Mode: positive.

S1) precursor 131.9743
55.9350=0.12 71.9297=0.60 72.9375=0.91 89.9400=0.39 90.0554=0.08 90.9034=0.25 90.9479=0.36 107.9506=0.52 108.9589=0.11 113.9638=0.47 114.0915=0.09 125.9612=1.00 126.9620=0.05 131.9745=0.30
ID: Reads as inorganic or metal-containing ion. Retention 0.3 min.

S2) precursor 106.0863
58.0657=0.09[C3H8N+ loss of CH4O2] 70.0655=0.76[C4H8N+ loss of 2 H2O] 71.9296=0.04 72.9379=0.03 88.0759=1.00[C4H10NO+ loss of H2O] 91.0543=0.03 106.0865=0.93[C4H12NO2+ precursor]
ID: [M+H]+ of C4H11NO2; probably Diethanolamine, OCCNCCO or a near isomer. Class: Organonitrogen compounds. Retention 0.3 min.
Structure candidates for C4H11NO2 [M+H]+, most likely first: Diethanolamine, OCCNCCO: 0.46; none of these: 0.54

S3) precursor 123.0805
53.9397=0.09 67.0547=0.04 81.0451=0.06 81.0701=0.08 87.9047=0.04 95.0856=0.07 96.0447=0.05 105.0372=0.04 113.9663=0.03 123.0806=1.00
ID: Ion formula C8H11O+; adduct and structure open. Retention 0.3 min.

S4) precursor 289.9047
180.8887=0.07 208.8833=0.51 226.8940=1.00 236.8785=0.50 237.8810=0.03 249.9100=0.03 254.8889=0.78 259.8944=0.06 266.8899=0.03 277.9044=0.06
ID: Reads as inorganic or metal-containing ion. Retention 0.3 min.

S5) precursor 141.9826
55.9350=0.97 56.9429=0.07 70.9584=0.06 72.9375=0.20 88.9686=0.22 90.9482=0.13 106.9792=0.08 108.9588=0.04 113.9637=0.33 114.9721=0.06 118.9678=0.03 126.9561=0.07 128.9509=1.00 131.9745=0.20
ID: Reads as inorganic or metal-containing ion. Retention 0.4 min.

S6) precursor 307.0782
61.8948=0.07 79.8888=0.06 80.0007=0.07[C3N2O+•] 144.0588=0.06 171.1134=0.06[C8H15N2O2+ loss of C3H4O2S2] 173.0944=0.07 189.0691=0.23[C7H13N2O2S+ loss of C4H6O2S] 206.0294=0.09 261.0733=0.11[C10H17N2O2S2+ loss of CH2O2] 262.0720=0.07 275.1092=0.07 289.0677=0.23[C11H17N2O3S2+ loss of H2O] 289.1230=0.14 307.0778=1.00[C11H19N2O4S2+ precursor]
ID: Likely formula C11H18N2O4S2 ([M+H]+, ion C11H19N2O4S2+). Class: Carboxylic acids and derivatives. This scan alone may not settle the call. Retention 0.8 min.

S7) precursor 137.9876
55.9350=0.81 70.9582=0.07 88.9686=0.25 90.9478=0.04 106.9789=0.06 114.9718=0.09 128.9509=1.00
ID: Reads as inorganic or metal-containing ion. Retention 0.9 min.

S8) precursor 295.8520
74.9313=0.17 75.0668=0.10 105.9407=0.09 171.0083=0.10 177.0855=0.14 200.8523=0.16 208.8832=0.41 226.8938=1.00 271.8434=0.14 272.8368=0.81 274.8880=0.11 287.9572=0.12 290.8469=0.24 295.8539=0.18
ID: Reads as inorganic or metal-containing ion. Retention 1.2 min.

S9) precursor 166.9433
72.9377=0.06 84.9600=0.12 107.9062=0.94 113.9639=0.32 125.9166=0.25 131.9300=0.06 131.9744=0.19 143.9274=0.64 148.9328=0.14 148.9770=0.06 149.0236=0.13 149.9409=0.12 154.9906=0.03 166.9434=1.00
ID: Reads as inorganic or metal-containing ion. Retention 1.6 min.

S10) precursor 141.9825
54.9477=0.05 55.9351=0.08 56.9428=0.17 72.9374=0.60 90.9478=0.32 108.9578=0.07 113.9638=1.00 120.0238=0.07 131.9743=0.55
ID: Reads as inorganic or metal-containing ion. Retention 2.2 min.

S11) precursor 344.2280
74.9691=0.04 77.8934=0.04 89.0598=1.00[C4H9O2+] 90.0643=0.04 133.0859=0.50[C6H13O3+] 133.1311=0.04 177.1126=0.14[C8H17O4+ loss of C6H17NO4] 208.8849=0.12 226.8944=0.22 246.0965=0.04 280.8696=0.14 281.0470=0.04 327.2026=0.16[C14H31O8+ loss of NH3] 333.1123=0.05
ID: Tentatively heptaethylene glycol, OCCOCCOCCOCCOCCOCCOCCO (C14H30O8, [M+NH4]+). Another ion of the same compound would help confirm this. Retention 2.3 min.

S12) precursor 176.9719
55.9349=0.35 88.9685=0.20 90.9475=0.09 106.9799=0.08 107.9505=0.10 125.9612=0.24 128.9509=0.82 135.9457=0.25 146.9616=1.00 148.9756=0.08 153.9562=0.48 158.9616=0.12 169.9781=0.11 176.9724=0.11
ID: Reads as inorganic or metal-containing ion. Retention 2.6 min.

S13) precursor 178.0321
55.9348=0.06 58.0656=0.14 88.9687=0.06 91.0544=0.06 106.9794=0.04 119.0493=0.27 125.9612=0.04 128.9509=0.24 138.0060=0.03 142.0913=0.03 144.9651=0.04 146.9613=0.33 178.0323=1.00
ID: Ion formula C9H8NOS+; adduct and structure open. May be an in-source fragment. Retention 2.9 min.

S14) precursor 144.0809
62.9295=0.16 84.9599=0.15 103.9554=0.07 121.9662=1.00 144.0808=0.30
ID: Reads as inorganic or metal-containing ion. Retention 3.1 min.

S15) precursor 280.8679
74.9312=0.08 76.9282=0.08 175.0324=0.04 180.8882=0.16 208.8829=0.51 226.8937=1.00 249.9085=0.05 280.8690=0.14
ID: Reads as inorganic or metal-containing ion. Retention 3.1 min.

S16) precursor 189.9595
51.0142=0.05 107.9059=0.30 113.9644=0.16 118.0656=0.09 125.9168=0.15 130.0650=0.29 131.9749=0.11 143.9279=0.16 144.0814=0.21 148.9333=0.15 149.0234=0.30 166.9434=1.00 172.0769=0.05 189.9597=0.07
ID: Reads as inorganic or metal-containing ion. Retention 3.6 min.

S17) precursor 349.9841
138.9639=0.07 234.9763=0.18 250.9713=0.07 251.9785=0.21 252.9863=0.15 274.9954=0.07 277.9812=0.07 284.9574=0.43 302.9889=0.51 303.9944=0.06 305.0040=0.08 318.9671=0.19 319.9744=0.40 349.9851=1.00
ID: Reads as inorganic or metal-containing ion. Retention 3.6 min.

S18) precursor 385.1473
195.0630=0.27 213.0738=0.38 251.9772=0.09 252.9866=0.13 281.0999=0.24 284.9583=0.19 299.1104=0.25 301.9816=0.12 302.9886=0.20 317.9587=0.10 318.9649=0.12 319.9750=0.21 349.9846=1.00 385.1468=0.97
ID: Tentative composition C16H26NaO9+. Retention 3.8 min.

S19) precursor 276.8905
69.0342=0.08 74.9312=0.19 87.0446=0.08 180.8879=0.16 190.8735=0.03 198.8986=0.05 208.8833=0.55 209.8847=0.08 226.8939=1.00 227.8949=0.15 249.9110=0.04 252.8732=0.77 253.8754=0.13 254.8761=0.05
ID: Reads as inorganic or metal-containing ion. Retention 3.8 min.

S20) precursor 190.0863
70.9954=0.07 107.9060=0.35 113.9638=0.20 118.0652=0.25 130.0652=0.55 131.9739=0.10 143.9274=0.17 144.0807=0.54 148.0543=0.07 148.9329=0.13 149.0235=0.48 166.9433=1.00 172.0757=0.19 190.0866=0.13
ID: Likely formula C11H11NO2 ([M+H]+, ion C11H12NO2+). Much of the strong signal is not assigned to this ion. Retention 3.8 min.

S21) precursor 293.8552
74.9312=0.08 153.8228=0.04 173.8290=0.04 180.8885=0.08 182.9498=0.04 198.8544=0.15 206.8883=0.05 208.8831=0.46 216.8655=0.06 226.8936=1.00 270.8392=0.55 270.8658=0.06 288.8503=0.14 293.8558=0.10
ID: Reads as inorganic or metal-containing ion. Retention 3.9 min.

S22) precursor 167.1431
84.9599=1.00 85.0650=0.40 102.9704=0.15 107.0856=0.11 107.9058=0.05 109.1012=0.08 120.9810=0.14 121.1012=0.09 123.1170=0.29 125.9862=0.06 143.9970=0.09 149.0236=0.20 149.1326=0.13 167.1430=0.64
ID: Tentative composition C11H19O+. The call may need more than this one scan. Retention 4.2 min.

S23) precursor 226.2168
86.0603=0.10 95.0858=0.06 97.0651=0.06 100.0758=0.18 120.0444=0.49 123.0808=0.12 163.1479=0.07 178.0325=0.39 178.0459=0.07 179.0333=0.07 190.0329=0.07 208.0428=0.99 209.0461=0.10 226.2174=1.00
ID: Ion formula C14H28NO+; adduct and structure open. This scan alone may not settle the call. Retention 4.5 min.

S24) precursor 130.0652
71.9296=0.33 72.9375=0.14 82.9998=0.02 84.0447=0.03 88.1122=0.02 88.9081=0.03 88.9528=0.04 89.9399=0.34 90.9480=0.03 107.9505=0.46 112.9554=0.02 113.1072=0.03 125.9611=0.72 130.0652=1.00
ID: Tentative composition C9H8N+. Much of the strong signal is not assigned to this ion. Retention 4.5 min.

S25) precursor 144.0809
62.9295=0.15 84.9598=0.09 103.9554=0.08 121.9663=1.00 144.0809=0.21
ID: Ion formula C10H10N+; adduct and structure open. May be an in-source fragment. Much of the strong signal is not assigned to this ion. Retention 4.8 min.

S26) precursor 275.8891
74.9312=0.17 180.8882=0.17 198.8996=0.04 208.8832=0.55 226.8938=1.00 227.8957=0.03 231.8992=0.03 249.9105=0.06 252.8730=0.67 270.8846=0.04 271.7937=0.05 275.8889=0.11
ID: Reads as inorganic or metal-containing ion. Retention 4.8 min.

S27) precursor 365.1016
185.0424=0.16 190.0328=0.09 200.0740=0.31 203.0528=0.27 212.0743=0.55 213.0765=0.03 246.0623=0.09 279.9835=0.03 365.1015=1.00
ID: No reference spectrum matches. Tentative formulas, best first: C13H21N2O8S+, score 0.82. If right, neutral C13H20N2O8S, [M+H]+. If C13H21N2O8S+: assigned ions: 212.0743 C10H14NO2S+, 203.0528 C12H11OS+, 200.0740 C9H14NO2S+, 190.0328 C10H8NOS+, 185.0424 C12H9S+. Retention 4.8 min.

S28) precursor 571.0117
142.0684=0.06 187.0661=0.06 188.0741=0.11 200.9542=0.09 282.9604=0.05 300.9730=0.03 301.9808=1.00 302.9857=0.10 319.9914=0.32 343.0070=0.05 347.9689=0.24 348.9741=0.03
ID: Reads as inorganic or metal-containing ion. Retention 4.9 min.

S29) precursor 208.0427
50.0474=0.06 51.0142=0.05 84.9599=0.37 89.0056=0.06[C3H5OS+ loss of C7H5NO] 89.8979=0.07 120.0446=0.77[C7H6NO+ loss of C3H4OS] 143.9969=0.17 149.0597=0.16[C9H9O2+ loss of CHNS] 178.0321=0.75[C9H8NOS+ loss of CH2O] 184.9100=0.15 190.0326=0.12[C10H8NOS+ loss of H2O] 208.0429=1.00[C10H10NO2S+ precursor]
ID: Likely formula C10H9NO2S ([M+H]+, ion C10H10NO2S+). Retention 4.9 min.
Structure candidates for C10H9NO2S [M+H]+, most likely first: 2-(2-hydroxyphenyl)-4,5-dihydro-1,3-thiazole-4-carbaldehyde, O=CC1CSC(c2ccccc2O)=N1: 0.07; 2-[5-(hydroxymethyl)-1,3-thiazol-2-yl]phenol, OCc1cnc(-c2ccccc2O)s1: 0.07; none of these: 0.86

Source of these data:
Instrument: Q Exactive
Run details: run type: standard; treatment: iron added
Project: Cheese culture extracts 20190516
Accession: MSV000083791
